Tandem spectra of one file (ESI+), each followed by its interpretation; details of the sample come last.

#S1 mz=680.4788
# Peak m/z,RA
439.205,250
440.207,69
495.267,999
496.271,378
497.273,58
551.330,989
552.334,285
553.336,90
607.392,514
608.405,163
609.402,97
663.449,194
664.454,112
[M+NH4]+ of C42H63O4P, probably Tris(2,4-di-tert-butylphenyl)phosphate, CC(C)(C)c1ccc(OP(=O)(Oc2ccc(C(C)(C)C)cc2C(C)(C)C)Oc2ccc(C(C)(C)C)cc2C(C)(C)C)c(C(C)(C)C)c1. Class: Organic phosphoric acids and derivatives. Estimated probability 0.79. RT = 621 s.
Structure candidates for C42H63O4P [M+NH4]+, most likely first: Tris(2,4-di-tert-butylphenyl)phosphate, CC(C)(C)c1ccc(OP(=O)(Oc2ccc(C(C)(C)C)cc2C(C)(C)C)Oc2ccc(C(C)(C)C)cc2C(C)(C)C)c(C(C)(C)C)c1: 0.79; something else: 0.21
Peaks: 439.205 C26H32O4P+; 495.267 C30H40O4P+; 551.330 C34H48O4P+; 607.392 C38H56O4P+ (loss of C4H11N); 664.454 C41H63NO4P+ (loss of CH4)

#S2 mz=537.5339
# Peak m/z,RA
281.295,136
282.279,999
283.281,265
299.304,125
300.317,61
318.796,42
Ion C34H69N2O2+, likely [M+H]+ of C34H68N2O2; structure open. A better scan would help confirm this. Estimated probability 0.93. RT = 628 s.
Structure candidates for C34H68N2O2 [M+H]+, most likely first: N-[2-(hexadecanoylamino)ethyl]hexadecanamide, CCCCCCCCCCCCCCCC(=O)NCCNC(=O)CCCCCCCCCCCCCCC: 0.45; something else: 0.55
Peaks: 281.295 C18H37N2+; 282.279 C18H36NO+; 299.304 C18H39N2O+

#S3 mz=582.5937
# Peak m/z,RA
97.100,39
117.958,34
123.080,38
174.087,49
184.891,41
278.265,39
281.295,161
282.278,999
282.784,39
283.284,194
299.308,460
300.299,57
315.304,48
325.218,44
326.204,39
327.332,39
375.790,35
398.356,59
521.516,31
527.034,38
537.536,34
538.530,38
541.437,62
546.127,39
[M+NH4]+ of C36H72N2O2; a weak lead is N-[2-(hexadecanoylamino)ethyl]octadecanamide, CCCCCCCCCCCCCCCCCC(=O)NCCNC(=O)CCCCCCCCCCCCCCC or something close to it. A better scan would help confirm this. Estimated probability 0.67. RT = 628 s.
Structure candidates for C36H72N2O2 [M+NH4]+, most likely first: N-[2-(hexadecanoylamino)ethyl]octadecanamide, CCCCCCCCCCCCCCCCCC(=O)NCCNC(=O)CCCCCCCCCCCCCCC: 0.67; something else: 0.33
Peaks: 281.295 C18H37N2+; 282.278 C18H36NO+; 299.308 C18H39N2O+; 300.299 C17H38N3O+; 315.304 C23H39+

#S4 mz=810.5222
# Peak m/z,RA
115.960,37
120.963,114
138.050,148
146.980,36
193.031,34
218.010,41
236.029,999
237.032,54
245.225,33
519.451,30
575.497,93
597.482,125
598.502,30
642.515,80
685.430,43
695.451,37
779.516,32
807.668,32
Ion C42H78NNaO10P+, likely [M+Na]+ of C42H78NO10P; structure open. Class: Glycerophospholipids. A better scan would help confirm this. Estimated probability 0.76. RT = 635 s.
Structure candidates for C42H78NO10P [M+Na]+, most likely first: CCCCCC=CCC=CCCCCCCCC(=O)OC(COC(=O)CCCCCCCCCCCCCCC)COP(=O)(O)OCCNC(C)C(=O)O: 0.30; CCCCCC=CCC=CCCCCCCCC(=O)OC(COC(=O)CCCCCCCCCCCCCCC)COP(=O)(O)OCCNCCC(=O)O (in silico): 0.03; something else: 0.67
Peaks: 236.029 C5H12NNaO6P+

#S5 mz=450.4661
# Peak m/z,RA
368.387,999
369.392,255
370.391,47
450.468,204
Ion C30H60NO+, likely [M+H]+ of C30H59NO; structure open. Class: Fatty Acyls. A better scan would help confirm this. Estimated probability 0.82. RT = 636 s.
Structure candidates for C30H59NO [M+H]+, most likely first: CCCCCCCCCCCCCCCCCCCCCCCC(=O)NC1CCCCC1 (in silico): 0.20; something else: 0.80
Peaks: 368.387 C24H50NO+ (loss of C6H10); 450.468 precursor

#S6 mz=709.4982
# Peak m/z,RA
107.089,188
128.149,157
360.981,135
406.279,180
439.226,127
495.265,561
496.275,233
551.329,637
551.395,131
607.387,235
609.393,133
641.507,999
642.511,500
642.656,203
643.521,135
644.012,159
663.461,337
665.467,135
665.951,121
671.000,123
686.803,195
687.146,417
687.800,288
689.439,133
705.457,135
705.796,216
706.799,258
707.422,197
Tentative composition C37H74O10P+. This ion alone may not settle the call. Much of the strong signal is not assigned to this ion. RT = 642 s

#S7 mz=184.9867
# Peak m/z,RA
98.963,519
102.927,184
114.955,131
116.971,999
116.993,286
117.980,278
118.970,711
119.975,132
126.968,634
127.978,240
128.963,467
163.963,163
Likely inorganic or metal-containing ion. Estimated probability 0.80. RT = 648 s

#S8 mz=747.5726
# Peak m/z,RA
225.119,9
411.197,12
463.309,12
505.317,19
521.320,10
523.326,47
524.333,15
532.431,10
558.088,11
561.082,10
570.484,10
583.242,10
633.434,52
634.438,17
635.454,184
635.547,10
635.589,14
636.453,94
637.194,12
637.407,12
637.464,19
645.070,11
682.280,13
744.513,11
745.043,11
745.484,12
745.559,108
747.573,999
Ranked ion formulas (unconfirmed): C43H80NaO8+, score 0.13. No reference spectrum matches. RT = 666 s

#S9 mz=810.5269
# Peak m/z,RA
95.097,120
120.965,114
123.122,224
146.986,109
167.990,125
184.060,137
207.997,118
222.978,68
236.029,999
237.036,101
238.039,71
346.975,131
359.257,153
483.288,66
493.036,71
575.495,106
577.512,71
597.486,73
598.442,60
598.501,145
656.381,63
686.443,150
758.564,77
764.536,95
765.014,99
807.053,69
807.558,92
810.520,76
Ion C42H78NNaO10P+, likely [M+Na]+ of C42H78NO10P; structure open. Class: Glycerophospholipids. A better scan would help confirm this. Estimated probability 0.88. RT = 667 s.
Peaks: 146.986 C4H4O4P+; 167.990 C4H3NNaO5+; 207.997 C3H8NNaO6P+; 236.029 C5H12NNaO6P+; 810.520 precursor

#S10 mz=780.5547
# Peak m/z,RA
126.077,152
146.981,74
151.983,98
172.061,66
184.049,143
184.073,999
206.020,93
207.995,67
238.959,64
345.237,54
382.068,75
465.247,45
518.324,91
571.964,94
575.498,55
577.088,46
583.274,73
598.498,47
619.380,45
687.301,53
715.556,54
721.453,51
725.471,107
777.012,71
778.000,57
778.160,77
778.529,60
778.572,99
Ion C44H79NO8P+, likely [M+H]+ of C44H78NO8P; structure open. Class: Glycerophospholipids. Estimated probability 0.81. RT = 677 s.
Peaks: 172.061 C7H10NO4+; 184.073 C5H15NO4P+; 518.324 C26H49NO7P+

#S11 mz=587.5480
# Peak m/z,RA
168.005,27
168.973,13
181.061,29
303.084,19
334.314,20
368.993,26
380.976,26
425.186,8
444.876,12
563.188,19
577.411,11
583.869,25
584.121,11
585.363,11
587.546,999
Tentative composition C36H72N2NaO2+. This ion alone may not settle the call. RT = 688 s

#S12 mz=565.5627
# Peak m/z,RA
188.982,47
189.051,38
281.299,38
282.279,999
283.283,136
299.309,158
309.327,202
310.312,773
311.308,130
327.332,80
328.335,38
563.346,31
[M+H]+ of C36H72N2O2; probably N-[2-(hexadecanoylamino)ethyl]octadecanamide, CCCCCCCCCCCCCCCCCC(=O)NCCNC(=O)CCCCCCCCCCCCCCC or a near isomer. Class: Fatty Acyls. Estimated probability 0.73. RT = 689 s.
Structure candidates for C36H72N2O2 [M+H]+, most likely first: N-[2-(hexadecanoylamino)ethyl]octadecanamide, CCCCCCCCCCCCCCCCCC(=O)NCCNC(=O)CCCCCCCCCCCCCCC: 0.73; something else: 0.27
Peaks: 282.279 C18H36NO+; 309.327 C20H41N2+; 310.312 C20H40NO+; 311.308 C19H39N2O+

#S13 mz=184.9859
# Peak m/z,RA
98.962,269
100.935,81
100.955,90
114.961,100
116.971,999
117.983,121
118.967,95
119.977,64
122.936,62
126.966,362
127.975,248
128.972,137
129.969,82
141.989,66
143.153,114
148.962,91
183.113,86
Likely inorganic or metal-containing ion. Estimated probability 0.80. RT = 693 s

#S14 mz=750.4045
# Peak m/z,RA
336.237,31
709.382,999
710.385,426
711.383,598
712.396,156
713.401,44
Ranked ion formulas (unconfirmed): C39H60NO13+, score 0.13. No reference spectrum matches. RT = 698 s

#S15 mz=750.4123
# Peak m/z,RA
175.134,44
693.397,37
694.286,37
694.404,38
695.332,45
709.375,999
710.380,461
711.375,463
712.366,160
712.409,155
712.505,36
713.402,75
Ranked ion formulas (unconfirmed): C50H56NO5+, score 0.15. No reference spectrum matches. RT = 699 s

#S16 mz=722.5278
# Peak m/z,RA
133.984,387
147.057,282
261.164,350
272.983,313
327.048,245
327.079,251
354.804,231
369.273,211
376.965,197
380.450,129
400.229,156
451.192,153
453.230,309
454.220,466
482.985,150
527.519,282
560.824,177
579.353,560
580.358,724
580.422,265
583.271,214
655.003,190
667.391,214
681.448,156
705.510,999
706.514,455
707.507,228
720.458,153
Tentative composition C45H73NO4P+. This ion alone may not settle the call. RT = 724 s

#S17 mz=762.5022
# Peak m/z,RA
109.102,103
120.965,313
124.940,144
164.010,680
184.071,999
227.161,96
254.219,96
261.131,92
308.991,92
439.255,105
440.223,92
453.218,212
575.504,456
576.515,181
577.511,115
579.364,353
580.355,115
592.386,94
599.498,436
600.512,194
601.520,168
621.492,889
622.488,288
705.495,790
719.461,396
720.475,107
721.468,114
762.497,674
Small ions: 109.102 C8H13+. Formula: undetermined. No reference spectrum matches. RT = 730 s

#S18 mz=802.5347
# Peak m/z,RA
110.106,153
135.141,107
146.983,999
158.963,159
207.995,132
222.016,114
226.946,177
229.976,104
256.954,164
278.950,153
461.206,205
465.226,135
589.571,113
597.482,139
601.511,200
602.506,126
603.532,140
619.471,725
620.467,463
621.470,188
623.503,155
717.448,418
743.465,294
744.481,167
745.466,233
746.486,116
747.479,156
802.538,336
Tentative composition C44H78NNaO8P+. Estimated probability 0.65. RT = 733 s.
Peaks: 146.983 C2H5NaO4P+; 461.206 C23H35NaO6P+; 717.448 C39H67NaO8P+ (loss of C5H11N); 743.465 C41H69NaO8P+ (loss of C3H9N); 745.466 C40H69NNaO8P+•; 747.479 C40H71NNaO8P+•; 802.538 precursor

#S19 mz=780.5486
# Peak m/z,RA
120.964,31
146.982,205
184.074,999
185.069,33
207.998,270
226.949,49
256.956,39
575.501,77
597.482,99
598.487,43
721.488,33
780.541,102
Probably PC 36:5, C44H78NO8P, as [M+H]+. Estimated probability 0.75. RT = 734 s.
Peaks: 184.074 C5H15NO4P+; 575.501 C37H67O4+

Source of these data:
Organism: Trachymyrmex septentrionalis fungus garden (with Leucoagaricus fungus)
Acquired on: maXis
Study design: Fungus gardens of the ant Trachymyrmex septentrionalis were collected from colonies at several sites and extracted with dichloromethane-methanol. The study is a survey of fungus garden chemistry by LC-MS/MS, with solvent blanks and standard mixes as controls.
Health: healthy
Method: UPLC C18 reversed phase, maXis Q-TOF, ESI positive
Setting: Georgia (colony collection site)
Extract: dichloromethane-methanol 2:1
Material: fungus garden
Latitude and longitude as deposited: 33.08 N, 81.77 W
Study: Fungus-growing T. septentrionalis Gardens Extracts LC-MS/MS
